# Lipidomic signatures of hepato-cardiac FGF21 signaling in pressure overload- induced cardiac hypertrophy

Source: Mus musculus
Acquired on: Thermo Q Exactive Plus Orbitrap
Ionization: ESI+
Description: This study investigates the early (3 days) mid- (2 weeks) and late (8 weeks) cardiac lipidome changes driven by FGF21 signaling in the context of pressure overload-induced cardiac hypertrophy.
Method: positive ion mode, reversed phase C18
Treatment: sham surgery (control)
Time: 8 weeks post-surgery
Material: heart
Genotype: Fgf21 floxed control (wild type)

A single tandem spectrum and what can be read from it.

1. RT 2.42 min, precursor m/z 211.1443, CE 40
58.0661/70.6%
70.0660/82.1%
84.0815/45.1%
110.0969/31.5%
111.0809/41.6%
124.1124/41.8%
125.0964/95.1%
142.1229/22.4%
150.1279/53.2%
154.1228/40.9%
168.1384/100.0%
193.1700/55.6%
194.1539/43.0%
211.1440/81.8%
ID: Ion C11H19N2O2+, likely [M+H]+ of C11H18N2O2; structure open. The spectrum may be mixed.
Peak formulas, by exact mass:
  211.1440: C11H19N2O2+ precursor
  168.1384: C10H18NO+ loss of HNCO
  154.1228: C9H16NO+ loss of C2H3NO
  150.1279: C10H16N+ loss of CH3NO2
  142.1229: C8H16NO+ loss of C3H3NO
  125.0964: C8H13O+ loss of C3H6N2O
  124.1124: C8H14N+ loss of C3H5NO2
  111.0809: C7H11O+ loss of C4H8N2O
  110.0969: C7H12N+ loss of C4H7NO2
  84.0815: C5H10N+ loss of C6H9NO2
  70.0660: C4H8N+ loss of C7H11NO2
  58.0661: C3H8N+ loss of C8H11NO2
